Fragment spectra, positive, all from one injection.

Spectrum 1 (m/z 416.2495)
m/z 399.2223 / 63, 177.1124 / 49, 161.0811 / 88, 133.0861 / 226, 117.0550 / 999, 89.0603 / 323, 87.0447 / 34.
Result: Tentatively COC(=O)COCCOCCOCCOCCOCCOCCOCCO or a related isomer (C17H34O10, [M+NH4]+). Class: Carboxylic acids and derivatives. (p = 0.52). Eluted at 4.4 min.
Candidates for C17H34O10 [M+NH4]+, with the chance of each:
- COC(=O)COCCOCCOCCOCCOCCOCCOCCO 0.38
- other 0.62
Peak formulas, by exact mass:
- 177.1124 C8H17O4+
- 161.0811 C7H13O4+
- 117.0550 C5H9O3+
- 89.0603 C4H9O2+

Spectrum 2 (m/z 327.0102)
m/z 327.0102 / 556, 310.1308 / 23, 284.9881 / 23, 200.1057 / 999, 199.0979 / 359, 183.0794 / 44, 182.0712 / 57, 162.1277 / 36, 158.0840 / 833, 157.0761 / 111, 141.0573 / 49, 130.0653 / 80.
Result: Not annotated. Eluted at 4.4 min.

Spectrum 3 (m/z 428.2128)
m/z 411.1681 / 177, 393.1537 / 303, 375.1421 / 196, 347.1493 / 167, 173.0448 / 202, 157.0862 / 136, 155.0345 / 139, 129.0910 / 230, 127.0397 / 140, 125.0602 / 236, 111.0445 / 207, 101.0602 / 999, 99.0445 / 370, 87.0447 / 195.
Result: Ion C17H34NO11+, likely [M+NH4]+ of C17H30O11; structure open. (p = 0.89). Eluted at 4.4 min.
Peak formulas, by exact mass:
- 173.0448 C7H9O5+
- 157.0862 C8H13O3+
- 155.0345 C7H7O4+
- 129.0910 C7H13O2+
- 127.0397 C6H7O3+
- 125.0602 C7H9O2+
- 111.0445 C6H7O2+
- 101.0602 C5H9O2+
- 99.0445 C5H7O2+
- 87.0447 C4H7O2+

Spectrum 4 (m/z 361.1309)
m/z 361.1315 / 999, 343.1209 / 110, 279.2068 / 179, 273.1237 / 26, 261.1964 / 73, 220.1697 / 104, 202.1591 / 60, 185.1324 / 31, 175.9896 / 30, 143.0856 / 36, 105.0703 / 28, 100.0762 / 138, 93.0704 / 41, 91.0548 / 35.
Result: Mass differences fit H2O to 343.1209. Fragments with one fitting formula: 143.0856 C11H11+, 105.0703 C8H9+, 100.0762 C5H10NO+, 93.0704 C7H9+, 91.0548 C7H7+. Possible markers: 91.0548 (benzyl or tropylium). Eluted at 4.4 min.

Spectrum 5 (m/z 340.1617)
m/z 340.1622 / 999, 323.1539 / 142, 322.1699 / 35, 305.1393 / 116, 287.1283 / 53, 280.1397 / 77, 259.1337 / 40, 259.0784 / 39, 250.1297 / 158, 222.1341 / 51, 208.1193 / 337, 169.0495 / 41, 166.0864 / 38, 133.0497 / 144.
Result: Ion formula probably C13H26NO9+. A better scan would help confirm this. (p = 0.60). Eluted at 4.4 min.
Peak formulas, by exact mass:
- 340.1622 C13H26NO9+ precursor
- 280.1397 C11H22NO7+
- 250.1297 C10H20NO6+
- 222.1341 C9H20NO5+
- 208.1193 C8H18NO5+
- 169.0495 C8H9O4+
- 166.0864 C9H12NO2+
- 133.0497 C5H9O4+

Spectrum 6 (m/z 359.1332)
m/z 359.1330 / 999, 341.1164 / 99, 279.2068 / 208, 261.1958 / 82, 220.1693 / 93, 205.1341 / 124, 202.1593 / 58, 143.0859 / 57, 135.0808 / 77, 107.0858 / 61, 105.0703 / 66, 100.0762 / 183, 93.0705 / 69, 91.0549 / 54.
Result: Fragments with one fitting formula: 143.0859 C11H11+, 135.0808 C9H11O+, 107.0858 C8H11+, 105.0703 C8H9+, 100.0762 C5H10NO+, 93.0705 C7H9+, 91.0549 C7H7+. Possible markers: 91.0549 (benzyl or tropylium). Eluted at 4.4 min.

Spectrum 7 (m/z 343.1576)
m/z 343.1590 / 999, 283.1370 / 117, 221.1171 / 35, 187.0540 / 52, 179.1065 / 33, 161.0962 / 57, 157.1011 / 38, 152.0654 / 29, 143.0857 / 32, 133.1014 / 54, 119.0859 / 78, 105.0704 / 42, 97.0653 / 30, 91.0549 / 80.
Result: Mass differences fit C2H4O2 to 283.1370. Fragments with one fitting formula: 143.0857 C11H11+, 119.0859 C9H11+, 105.0704 C8H9+, 97.0653 C6H9O+, 91.0549 C7H7+. Possible markers: 91.0549 (benzyl or tropylium). Ranked ion formulas (unconfirmed): C17H27O5S+, score 0.30. Eluted at 4.5 min.

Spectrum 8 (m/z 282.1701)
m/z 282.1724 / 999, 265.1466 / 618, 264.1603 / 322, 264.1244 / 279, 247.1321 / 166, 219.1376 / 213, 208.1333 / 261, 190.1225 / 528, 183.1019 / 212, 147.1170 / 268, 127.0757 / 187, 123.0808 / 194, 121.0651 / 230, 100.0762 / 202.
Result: Composition C15H24NO4+; not identified further. (p = 1.00). Eluted at 4.5 min.
Peak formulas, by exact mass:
- 282.1724 C15H24NO4+ precursor
- 264.1603 C15H22NO3+
- 208.1333 C12H18NO2+
- 190.1225 C12H16NO+
- 183.1019 C10H15O3+
- 147.1170 C11H15+
- 127.0757 C7H11O2+
- 123.0808 C8H11O+
- 121.0651 C8H9O+

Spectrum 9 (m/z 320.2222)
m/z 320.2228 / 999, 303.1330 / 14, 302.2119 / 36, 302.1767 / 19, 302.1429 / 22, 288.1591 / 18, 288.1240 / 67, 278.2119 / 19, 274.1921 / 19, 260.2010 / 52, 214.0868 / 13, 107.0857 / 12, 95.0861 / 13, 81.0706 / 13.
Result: Composition C19H30NO3+; not identified further. (p = 0.99). Eluted at 4.5 min.
Candidates, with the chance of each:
- 19-hydroxyandrost-4-ene-3,17-dione, CC12CCC3C(CCC4=CC(=O)CCC43CO)C1CCC2=O as [M+NH4]+ 0.23
- CC(=O)OC1CCC2C3CCC4CNC(=O)CC4C3CCC12C as [M+H]+ 0.06
- CC(=O)OC1CCC2C3CCC4CC(=O)CCN4C3CCC12C as [M+H]+ 0.06
- other 0.65
Peak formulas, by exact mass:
- 320.2228 C19H30NO3+ precursor
- 302.2119 C19H28NO2+
- 278.2119 C17H28NO2+
- 260.2010 C17H26NO+
- 107.0857 C8H11+
- 95.0861 C7H11+
- 81.0706 C6H9+

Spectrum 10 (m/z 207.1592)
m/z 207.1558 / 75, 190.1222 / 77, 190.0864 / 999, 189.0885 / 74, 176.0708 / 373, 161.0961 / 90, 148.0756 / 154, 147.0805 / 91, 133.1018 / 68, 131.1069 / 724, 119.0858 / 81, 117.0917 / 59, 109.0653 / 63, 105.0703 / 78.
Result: Ion formula probably C10H23O4+. Eluted at 4.5 min.

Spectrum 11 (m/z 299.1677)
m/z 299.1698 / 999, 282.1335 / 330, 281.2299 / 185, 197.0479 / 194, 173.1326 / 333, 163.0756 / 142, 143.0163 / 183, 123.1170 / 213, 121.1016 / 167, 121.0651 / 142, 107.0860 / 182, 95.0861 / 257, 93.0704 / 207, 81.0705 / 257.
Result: Ion formula probably C16H27O3S+. (p = 0.75). Eluted at 4.6 min.
Peak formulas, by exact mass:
- 299.1698 C16H27O3S+ precursor
- 173.1326 C13H17+
- 163.0756 C10H11O2+
- 143.0163 C6H7O2S+
- 123.1170 C9H15+
- 121.1016 C9H13+
- 121.0651 C8H9O+
- 107.0860 C8H11+
- 95.0861 C7H11+
- 93.0704 C7H9+
- 81.0705 C6H9+

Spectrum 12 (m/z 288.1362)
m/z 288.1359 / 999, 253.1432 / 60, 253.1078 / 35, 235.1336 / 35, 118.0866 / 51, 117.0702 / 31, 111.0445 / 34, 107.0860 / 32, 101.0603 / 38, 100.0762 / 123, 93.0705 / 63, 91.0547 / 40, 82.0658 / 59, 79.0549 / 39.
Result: Fragments with one fitting formula: 118.0866 C5H12NO2+, 117.0702 C9H9+, 111.0445 C6H7O2+, 107.0860 C8H11+, 101.0603 C5H9O2+, 100.0762 C5H10NO+, 93.0705 C7H9+, 91.0547 C7H7+, 82.0658 C5H8N+, 79.0549 C6H7+. Possible markers: 91.0547 (benzyl or tropylium). Eluted at 4.6 min.

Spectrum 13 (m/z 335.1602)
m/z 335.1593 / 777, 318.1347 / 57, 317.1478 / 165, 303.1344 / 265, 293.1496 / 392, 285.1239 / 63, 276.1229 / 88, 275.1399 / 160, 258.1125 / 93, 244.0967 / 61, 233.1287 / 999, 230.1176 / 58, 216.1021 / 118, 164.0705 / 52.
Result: Mass differences fit CH4O to 303.1344, C2H2O to 293.1496, C2H4O2 to 275.1399. Eluted at 4.6 min.

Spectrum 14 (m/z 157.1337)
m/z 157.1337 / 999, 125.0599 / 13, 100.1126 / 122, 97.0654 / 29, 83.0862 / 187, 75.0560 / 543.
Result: [M+H]+ of C8H16N2O; best candidate, uncertain: 1-cyclohexyl-3-methylurea, CNC(=O)NC1CCCCC1. (p = 0.61). Eluted at 4.6 min.
Candidates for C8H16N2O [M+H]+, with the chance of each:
- 1-cyclohexyl-3-methylurea, CNC(=O)NC1CCCCC1 0.61
- other 0.39
Peak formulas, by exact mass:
- 157.1337 C8H17N2O+ precursor
- 100.1126 C6H14N+
- 97.0654 C6H9O+
- 83.0862 C6H11+
- 75.0560 C2H7N2O+

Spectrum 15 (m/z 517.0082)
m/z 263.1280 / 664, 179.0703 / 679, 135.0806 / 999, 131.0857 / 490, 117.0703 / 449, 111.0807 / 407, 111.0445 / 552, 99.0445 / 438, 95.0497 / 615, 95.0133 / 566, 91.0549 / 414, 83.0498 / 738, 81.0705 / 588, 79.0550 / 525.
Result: Fragments with one fitting formula: 135.0806 C9H11O+, 131.0857 C10H11+, 117.0703 C9H9+, 111.0807 C7H11O+, 111.0445 C6H7O2+, 99.0445 C5H7O2+, 95.0497 C6H7O+, 95.0133 C5H3O2+, 91.0549 C7H7+, 83.0498 C5H7O+, 81.0705 C6H9+, 79.0550 C6H7+. Possible markers: 91.0549 (benzyl or tropylium). Eluted at 4.6 min.

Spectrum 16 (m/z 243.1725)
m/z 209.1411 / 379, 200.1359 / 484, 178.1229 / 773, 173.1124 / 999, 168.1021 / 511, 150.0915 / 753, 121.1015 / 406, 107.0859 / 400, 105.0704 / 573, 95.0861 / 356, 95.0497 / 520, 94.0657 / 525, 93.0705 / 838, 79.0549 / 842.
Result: Fragments with one fitting formula: 121.1015 C9H13+, 107.0859 C8H11+, 105.0704 C8H9+, 95.0861 C7H11+, 95.0497 C6H7O+, 94.0657 C6H8N+, 93.0705 C7H9+, 79.0549 C6H7+. Eluted at 4.7 min.

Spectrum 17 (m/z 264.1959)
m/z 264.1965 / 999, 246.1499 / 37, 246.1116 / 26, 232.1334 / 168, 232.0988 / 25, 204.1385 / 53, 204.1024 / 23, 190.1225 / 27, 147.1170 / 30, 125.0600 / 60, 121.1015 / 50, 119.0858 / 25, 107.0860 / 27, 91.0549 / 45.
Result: Ion C16H26NO2+, likely [M+H]+ of C16H25NO2; structure open. (p = 0.84). Eluted at 4.7 min.
Peak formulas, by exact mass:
- 264.1965 C16H26NO2+ precursor
- 204.1385 C13H18NO+
- 190.1225 C12H16NO+
- 147.1170 C11H15+
- 125.0600 C7H9O2+
- 121.1015 C9H13+
- 119.0858 C9H11+
- 107.0860 C8H11+
- 91.0549 C7H7+

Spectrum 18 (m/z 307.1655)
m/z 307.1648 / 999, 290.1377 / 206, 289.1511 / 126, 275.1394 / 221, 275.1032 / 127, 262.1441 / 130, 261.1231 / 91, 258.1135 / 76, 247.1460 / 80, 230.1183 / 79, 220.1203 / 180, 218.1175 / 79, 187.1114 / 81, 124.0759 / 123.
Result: Ion formula probably C16H23N2O4+. (p = 0.75). Eluted at 4.7 min.
Peak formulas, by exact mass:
- 307.1648 C16H23N2O4+ precursor
- 275.1394 C15H19N2O3+
- 262.1441 C15H20NO3+
- 258.1135 C15H16NO3+
- 247.1460 C14H19N2O2+
- 230.1183 C14H16NO2+
- 218.1175 C13H16NO2+
- 124.0759 C7H10NO+

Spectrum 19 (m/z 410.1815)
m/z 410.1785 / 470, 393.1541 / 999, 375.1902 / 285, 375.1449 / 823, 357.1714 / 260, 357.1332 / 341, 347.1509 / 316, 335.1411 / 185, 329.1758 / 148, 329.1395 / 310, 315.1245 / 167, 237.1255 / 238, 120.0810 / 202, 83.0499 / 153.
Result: Composition C20H28NO8+; not identified further. (p = 0.98). Eluted at 4.7 min.
Peak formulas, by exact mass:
- 410.1785 C20H28NO8+ precursor
- 375.1449 C20H23O7+
- 347.1509 C19H23O6+
- 329.1395 C19H21O5+
- 315.1245 C18H19O5+
- 83.0499 C5H7O+

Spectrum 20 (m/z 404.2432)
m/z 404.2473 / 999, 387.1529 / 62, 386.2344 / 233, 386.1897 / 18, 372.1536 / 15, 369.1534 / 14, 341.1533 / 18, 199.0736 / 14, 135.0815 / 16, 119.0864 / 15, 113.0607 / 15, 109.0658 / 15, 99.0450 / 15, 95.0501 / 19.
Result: Mass differences fit H2O to 386.2344. Fragments with one fitting formula: 119.0864 C9H11+, 113.0607 C6H9O2+, 99.0450 C5H7O2+. Eluted at 4.8 min.

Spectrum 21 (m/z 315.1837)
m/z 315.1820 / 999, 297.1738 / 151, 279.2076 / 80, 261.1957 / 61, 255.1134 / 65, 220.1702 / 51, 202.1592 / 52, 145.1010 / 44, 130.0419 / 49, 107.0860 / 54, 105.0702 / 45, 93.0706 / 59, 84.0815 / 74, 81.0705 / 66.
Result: Mass differences fit H2O to 297.1738, HCl to 279.2076. Fragments with one fitting formula: 107.0860 C8H11+, 105.0702 C8H9+, 93.0706 C7H9+, 84.0815 C5H10N+, 81.0705 C6H9+. Possible markers: 84.0815 (lysine or pipecolate immonium). Ranked ion formulas (unconfirmed): C16H28ClN2O2+, score 0.15. Eluted at 4.8 min.

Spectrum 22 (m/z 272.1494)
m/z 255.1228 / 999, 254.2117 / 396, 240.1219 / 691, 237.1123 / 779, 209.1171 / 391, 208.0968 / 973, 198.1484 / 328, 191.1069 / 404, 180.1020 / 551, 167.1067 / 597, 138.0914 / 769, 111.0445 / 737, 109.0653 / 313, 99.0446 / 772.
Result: Ion formula probably C13H22NO5+. (p = 0.78). Eluted at 4.8 min.
Peak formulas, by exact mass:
- 255.1228 C13H19O5+
- 237.1123 C13H17O4+
- 209.1171 C12H17O3+
- 208.0968 C11H14NO3+
- 191.1069 C12H15O2+
- 180.1020 C10H14NO2+
- 167.1067 C10H15O2+
- 111.0445 C6H7O2+
- 109.0653 C7H9O+
- 99.0446 C5H7O2+

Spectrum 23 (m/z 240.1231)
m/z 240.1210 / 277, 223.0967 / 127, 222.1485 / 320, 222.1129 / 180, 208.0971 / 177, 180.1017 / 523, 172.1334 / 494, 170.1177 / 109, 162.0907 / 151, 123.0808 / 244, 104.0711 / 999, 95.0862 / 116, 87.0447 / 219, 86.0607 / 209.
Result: Ion C12H18NO4+, likely [M+H]+ of C12H17NO4; structure open. (p = 0.84). Eluted at 4.8 min.
Peak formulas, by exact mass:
- 223.0967 C12H15O4+
- 222.1129 C12H16NO3+
- 208.0971 C11H14NO3+
- 180.1017 C10H14NO2+
- 170.1177 C9H16NO2+
- 123.0808 C8H11O+
- 104.0711 C4H10NO2+
- 95.0862 C7H11+
- 87.0447 C4H7O2+
- 86.0607 C4H8NO+

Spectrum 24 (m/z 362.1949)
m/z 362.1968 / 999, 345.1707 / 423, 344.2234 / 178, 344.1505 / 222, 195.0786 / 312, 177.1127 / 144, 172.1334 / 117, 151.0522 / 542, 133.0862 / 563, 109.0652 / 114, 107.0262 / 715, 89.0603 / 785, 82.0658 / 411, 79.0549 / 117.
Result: Ion formula probably C14H33ClNO7+. A better scan would help confirm this. (p = 0.89). Eluted at 4.8 min.
Peak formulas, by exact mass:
- 362.1968 C14H33ClNO7+ precursor
- 195.0786 C8H16ClO3+
- 177.1127 C8H17O4+
- 172.1334 C9H18NO2+
- 151.0522 C6H12ClO2+
- 109.0652 C7H9O+
- 107.0262 C4H8ClO+
- 89.0603 C4H9O2+
- 79.0549 C6H7+

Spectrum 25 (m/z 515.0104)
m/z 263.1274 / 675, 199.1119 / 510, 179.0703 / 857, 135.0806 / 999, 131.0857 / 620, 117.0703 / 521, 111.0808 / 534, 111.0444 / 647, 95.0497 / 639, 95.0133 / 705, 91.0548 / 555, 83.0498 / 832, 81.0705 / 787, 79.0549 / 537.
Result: Fragments with one fitting formula: 135.0806 C9H11O+, 131.0857 C10H11+, 117.0703 C9H9+, 111.0808 C7H11O+, 111.0444 C6H7O2+, 95.0497 C6H7O+, 95.0133 C5H3O2+, 91.0548 C7H7+, 83.0498 C5H7O+, 81.0705 C6H9+, 79.0549 C6H7+. Possible markers: 91.0548 (benzyl or tropylium). Eluted at 4.8 min.

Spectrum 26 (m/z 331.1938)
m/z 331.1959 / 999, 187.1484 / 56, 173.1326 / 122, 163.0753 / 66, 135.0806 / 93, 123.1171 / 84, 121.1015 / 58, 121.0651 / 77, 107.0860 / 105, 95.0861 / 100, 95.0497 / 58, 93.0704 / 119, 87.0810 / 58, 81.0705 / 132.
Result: Ranked ion formulas (unconfirmed): C17H31O4S+, score 0.90. If right, neutral C17H30O4S, [M+H]+. Under C17H31O4S+: peaks explained: 187.1484 C14H19+, 173.1326 C13H17+, 163.0753 C10H11O2+, 135.0806 C9H11O+, 123.1171 C9H15+, 121.1015 C9H13+, 121.0651 C8H9O+, 107.0860 C8H11+, 95.0861 C7H11+, 95.0497 C6H7O+, 93.0704 C7H9+, 87.0810 C5H11O+, 81.0705 C6H9+. Eluted at 4.9 min.

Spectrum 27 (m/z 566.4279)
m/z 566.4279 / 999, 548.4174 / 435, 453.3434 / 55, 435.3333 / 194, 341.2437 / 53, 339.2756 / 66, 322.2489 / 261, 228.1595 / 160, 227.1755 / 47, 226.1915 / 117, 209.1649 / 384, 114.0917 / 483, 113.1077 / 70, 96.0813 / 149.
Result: [M+H]+ of C30H55N5O5; best candidate, uncertain: O=C1CCCCCNC(=O)CCCCCNC(=O)CCCCCNC(=O)CCCCCNC(=O)CCCCCN1. (p = 0.58). Eluted at 4.9 min.
Candidates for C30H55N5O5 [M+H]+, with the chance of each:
- O=C1CCCCCNC(=O)CCCCCNC(=O)CCCCCNC(=O)CCCCCNC(=O)CCCCCN1 0.58
- other 0.42
Peak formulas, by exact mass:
- 566.4279 C30H56N5O5+ precursor
- 548.4174 C30H54N5O4+
- 435.3333 C24H43N4O3+
- 339.2756 C18H35N4O2+
- 228.1595 C12H22NO3+
- 227.1755 C12H23N2O2+
- 226.1915 C12H24N3O+
- 209.1649 C12H21N2O+
- 114.0917 C6H12NO+
- 113.1077 C6H13N2+
- 96.0813 C6H10N+

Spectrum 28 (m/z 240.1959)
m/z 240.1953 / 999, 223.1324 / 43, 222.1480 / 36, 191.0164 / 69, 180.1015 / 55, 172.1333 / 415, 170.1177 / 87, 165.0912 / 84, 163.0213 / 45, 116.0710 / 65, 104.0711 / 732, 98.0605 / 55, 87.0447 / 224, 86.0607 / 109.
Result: Ion C14H26NO2+, likely [M+H]+ of C14H25NO2; structure open. (p = 0.90). Eluted at 4.9 min.
Candidates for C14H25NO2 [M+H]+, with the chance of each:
- CC(C)=CCN(CC=C(C)C)CCCC(=O)O (in silico) 0.11
- other 0.89
Peak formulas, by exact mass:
- 240.1953 C14H26NO2+ precursor
- 172.1333 C9H18NO2+
- 170.1177 C9H16NO2+
- 116.0710 C5H10NO2+
- 104.0711 C4H10NO2+
- 98.0605 C5H8NO+
- 87.0447 C4H7O2+
- 86.0607 C4H8NO+

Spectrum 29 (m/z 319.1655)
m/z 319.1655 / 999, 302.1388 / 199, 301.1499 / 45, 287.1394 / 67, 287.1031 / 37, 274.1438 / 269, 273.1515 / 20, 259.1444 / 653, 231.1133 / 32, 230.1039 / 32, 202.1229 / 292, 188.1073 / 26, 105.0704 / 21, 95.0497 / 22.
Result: Ion C17H23N2O4+, likely [M+H]+ of C17H22N2O4; structure open. (p = 0.73). Eluted at 4.9 min.
Peak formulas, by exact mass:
- 319.1655 C17H23N2O4+ precursor
- 287.1394 C16H19N2O3+
- 259.1444 C15H19N2O2+
- 231.1133 C13H15N2O2+
- 202.1229 C13H16NO+
- 188.1073 C12H14NO+

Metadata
Source given for the study: environmental samples
Mass spectrometer: Q Exactive
Extract: solid-phase extraction, PPL cartridge
Material: seawater dissolved organic matter
Setting: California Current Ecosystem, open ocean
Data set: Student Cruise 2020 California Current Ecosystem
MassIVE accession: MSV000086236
